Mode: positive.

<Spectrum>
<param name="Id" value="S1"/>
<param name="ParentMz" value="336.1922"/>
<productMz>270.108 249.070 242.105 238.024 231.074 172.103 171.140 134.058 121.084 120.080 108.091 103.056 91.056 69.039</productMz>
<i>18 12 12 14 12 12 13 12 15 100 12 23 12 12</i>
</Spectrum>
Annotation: Likely formula C17H25N3O4 ([M+H]+, ion C17H26N3O4+). RT = 193 s

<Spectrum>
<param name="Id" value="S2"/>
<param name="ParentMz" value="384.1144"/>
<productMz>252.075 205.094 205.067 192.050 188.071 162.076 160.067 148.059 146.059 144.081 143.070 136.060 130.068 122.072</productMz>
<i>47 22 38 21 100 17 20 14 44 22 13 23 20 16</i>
<ann>"C11H12N2O5+•" "C6H13N4O4+" "" "C6H10NO6+" "C11H10NO2+" "C6H12NO4+" "" "" "C9H8NO+" "C10H10N+" "C7H11O3+" "C4H10NO4+" "" "C6H8N3+"</ann>
</Spectrum>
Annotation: Tentatively S-N6-succinyladenosine, O=C(O)CC(Nc1ncnc2c1ncn2C1OC(CO)C(O)C1O)C(=O)O (C14H17N5O8, [M+H]+). RT = 135 s.
Possible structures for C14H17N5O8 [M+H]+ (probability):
- S-N6-succinyladenosine, O=C(O)CC(Nc1ncnc2c1ncn2C1OC(CO)C(O)C1O)C(=O)O 0.54
- something else 0.46

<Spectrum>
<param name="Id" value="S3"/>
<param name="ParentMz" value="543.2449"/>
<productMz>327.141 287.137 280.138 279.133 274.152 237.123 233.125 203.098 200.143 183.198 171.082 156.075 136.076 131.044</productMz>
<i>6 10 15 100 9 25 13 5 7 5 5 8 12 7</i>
<ann>"" "C13H21NO6+•" "" "C14H19N2O4+" "" "C12H17N2O3+" "C8H17N4O4+" "" "C14H18N+" "" "" "" "C8H10NO+" ""</ann>
</Spectrum>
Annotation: Best ion formula, uncertain: C27H35N4O8+. RT = 190 s

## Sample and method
Source given for the study: Homo sapiens
Instrument: maXis
Sample metadata: food sample: FF10; material: fermented food
Title: CF Sputum vs. Food
